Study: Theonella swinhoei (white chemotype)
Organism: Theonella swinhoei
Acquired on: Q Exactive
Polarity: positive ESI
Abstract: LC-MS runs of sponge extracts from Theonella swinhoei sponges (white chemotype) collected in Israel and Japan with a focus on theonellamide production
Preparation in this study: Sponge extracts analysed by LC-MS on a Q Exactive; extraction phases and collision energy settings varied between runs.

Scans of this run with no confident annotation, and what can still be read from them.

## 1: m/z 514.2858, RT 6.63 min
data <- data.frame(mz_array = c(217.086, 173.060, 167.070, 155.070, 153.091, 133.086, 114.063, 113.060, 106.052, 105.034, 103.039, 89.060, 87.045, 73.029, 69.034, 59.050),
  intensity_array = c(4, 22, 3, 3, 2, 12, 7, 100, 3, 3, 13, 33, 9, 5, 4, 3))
Fragments with one fitting formula: 113.060 C6H9O2+, 103.039 C4H7O3+, 89.060 C4H9O2+, 87.045 C4H7O2+. Possible markers: 89.060 (polyethylene glycol unit). No confident formula. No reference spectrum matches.

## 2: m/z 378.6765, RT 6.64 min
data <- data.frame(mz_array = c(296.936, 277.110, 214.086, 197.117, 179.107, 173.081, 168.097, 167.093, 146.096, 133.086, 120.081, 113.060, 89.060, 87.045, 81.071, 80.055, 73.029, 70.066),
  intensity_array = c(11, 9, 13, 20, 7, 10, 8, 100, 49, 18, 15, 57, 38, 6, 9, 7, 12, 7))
Fragments with one fitting formula: 146.096 C10H12N+, 133.086 C6H13O3+, 120.081 C8H10N+, 113.060 C6H9O2+, 89.060 C4H9O2+, 87.045 C4H7O2+, 81.071 C6H9+, 73.029 C3H5O2+, 70.066 C4H8N+. Possible markers: 133.086 (polyethylene glycol unit), 120.081 (phenylalanine immonium), 89.060 (polyethylene glycol unit). No confident formula. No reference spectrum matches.

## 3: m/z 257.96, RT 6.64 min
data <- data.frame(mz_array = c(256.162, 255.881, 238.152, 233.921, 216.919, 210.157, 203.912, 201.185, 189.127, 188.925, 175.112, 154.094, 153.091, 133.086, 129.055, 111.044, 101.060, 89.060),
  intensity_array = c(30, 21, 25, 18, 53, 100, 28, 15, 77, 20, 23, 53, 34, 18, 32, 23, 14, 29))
No confident formula. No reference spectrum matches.

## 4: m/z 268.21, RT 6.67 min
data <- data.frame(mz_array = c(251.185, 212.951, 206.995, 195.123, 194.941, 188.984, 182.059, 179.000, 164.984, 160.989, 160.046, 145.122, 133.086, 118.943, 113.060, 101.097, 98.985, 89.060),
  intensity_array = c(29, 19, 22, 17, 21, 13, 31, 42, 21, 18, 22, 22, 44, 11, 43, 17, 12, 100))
No confident formula. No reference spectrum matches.

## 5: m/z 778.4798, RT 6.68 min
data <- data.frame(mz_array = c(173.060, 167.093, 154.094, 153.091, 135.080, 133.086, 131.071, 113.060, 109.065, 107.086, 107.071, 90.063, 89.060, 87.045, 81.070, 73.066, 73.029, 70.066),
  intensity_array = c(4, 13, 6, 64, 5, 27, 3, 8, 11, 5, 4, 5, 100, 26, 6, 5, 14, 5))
Fragments with one fitting formula: 113.060 C6H9O2+, 109.065 C7H9O+, 107.086 C8H11+, 89.060 C4H9O2+, 87.045 C4H7O2+, 81.070 C6H9+, 73.029 C3H5O2+, 70.066 C4H8N+. Possible markers: 89.060 (polyethylene glycol unit). No confident formula. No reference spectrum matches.

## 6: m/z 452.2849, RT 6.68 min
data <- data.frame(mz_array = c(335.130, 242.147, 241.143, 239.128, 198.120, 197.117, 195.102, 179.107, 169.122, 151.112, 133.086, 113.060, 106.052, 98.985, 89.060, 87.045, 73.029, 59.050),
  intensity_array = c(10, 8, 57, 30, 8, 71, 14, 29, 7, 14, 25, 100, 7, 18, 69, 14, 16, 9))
Fragments with one fitting formula: 113.060 C6H9O2+, 89.060 C4H9O2+, 87.045 C4H7O2+, 73.029 C3H5O2+, 59.050 C3H7O+. Possible markers: 89.060 (polyethylene glycol unit). No confident formula. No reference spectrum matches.

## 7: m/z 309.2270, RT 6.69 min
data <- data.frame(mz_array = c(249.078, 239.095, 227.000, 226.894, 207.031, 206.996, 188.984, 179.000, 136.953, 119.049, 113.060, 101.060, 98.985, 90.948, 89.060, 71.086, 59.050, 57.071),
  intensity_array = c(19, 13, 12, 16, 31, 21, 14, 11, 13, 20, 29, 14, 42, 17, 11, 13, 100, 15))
Fragments with one fitting formula: 101.060 C5H9O2+, 89.060 C4H9O2+, 71.086 C5H11+, 59.050 C3H7O+, 57.071 C4H9+. No confident formula. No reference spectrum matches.

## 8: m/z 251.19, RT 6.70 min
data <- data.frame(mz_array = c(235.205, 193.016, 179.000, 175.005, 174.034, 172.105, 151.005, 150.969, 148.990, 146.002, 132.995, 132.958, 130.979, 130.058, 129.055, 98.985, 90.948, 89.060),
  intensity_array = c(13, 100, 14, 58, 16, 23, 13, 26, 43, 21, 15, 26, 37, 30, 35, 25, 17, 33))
No confident formula. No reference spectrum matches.

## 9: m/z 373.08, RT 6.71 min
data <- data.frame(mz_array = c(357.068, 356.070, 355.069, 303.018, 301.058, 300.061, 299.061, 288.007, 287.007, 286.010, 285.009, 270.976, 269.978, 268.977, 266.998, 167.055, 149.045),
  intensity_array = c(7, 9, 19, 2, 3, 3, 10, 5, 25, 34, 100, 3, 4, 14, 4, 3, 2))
Reads as siloxane background ion.

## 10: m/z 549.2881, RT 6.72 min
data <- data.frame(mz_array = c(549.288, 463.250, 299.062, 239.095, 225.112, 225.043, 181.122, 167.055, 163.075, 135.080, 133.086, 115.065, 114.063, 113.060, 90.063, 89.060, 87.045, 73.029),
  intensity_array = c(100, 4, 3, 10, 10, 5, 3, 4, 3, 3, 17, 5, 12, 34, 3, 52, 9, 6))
Fragments with one fitting formula: 113.060 C6H9O2+, 89.060 C4H9O2+, 87.045 C4H7O2+, 73.029 C3H5O2+. Possible markers: 89.060 (polyethylene glycol unit). No confident formula. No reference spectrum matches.

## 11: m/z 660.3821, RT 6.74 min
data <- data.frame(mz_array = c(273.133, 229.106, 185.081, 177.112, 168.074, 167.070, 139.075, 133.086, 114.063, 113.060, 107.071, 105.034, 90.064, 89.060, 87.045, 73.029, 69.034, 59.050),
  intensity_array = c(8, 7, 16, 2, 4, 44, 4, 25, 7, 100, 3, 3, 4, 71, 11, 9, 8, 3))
Fragments with one fitting formula: 113.060 C6H9O2+, 89.060 C4H9O2+, 87.045 C4H7O2+, 73.029 C3H5O2+, 69.034 C4H5O+. Possible markers: 89.060 (polyethylene glycol unit). No confident formula. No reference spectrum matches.

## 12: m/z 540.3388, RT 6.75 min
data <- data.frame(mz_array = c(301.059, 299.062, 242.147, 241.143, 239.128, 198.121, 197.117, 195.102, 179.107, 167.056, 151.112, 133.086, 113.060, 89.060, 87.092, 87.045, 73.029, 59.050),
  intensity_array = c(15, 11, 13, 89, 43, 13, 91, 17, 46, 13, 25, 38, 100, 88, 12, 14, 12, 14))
Fragments with one fitting formula: 113.060 C6H9O2+, 89.060 C4H9O2+, 87.092 C4H11N2+, 87.045 C4H7O2+, 73.029 C3H5O2+, 59.050 C3H7O+. Possible markers: 89.060 (polyethylene glycol unit). No confident formula. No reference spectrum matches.

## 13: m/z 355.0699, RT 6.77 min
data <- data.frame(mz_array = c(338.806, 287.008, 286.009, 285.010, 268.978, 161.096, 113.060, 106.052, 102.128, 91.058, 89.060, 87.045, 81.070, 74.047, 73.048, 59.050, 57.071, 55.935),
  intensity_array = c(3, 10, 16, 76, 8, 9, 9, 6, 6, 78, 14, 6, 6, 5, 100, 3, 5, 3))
Reads as siloxane background ion.

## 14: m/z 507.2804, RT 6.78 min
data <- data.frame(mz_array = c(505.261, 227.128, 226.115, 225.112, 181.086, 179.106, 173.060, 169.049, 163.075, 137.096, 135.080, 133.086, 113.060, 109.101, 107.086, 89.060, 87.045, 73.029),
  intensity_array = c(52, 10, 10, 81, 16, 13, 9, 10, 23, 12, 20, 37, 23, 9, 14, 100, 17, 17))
Fragments with one fitting formula: 113.060 C6H9O2+, 109.101 C8H13+, 107.086 C8H11+, 89.060 C4H9O2+, 87.045 C4H7O2+, 73.029 C3H5O2+. Possible markers: 89.060 (polyethylene glycol unit). No confident formula. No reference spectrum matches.

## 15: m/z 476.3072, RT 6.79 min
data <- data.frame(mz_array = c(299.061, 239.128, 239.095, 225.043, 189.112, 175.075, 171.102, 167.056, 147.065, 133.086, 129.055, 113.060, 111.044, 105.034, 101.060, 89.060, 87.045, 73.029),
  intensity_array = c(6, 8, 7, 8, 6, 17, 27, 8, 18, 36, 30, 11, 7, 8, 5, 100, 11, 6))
Fragments with one fitting formula: 129.055 C6H9O3+, 113.060 C6H9O2+, 111.044 C6H7O2+, 89.060 C4H9O2+, 87.045 C4H7O2+, 73.029 C3H5O2+. Possible markers: 89.060 (polyethylene glycol unit). No confident formula. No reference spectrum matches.
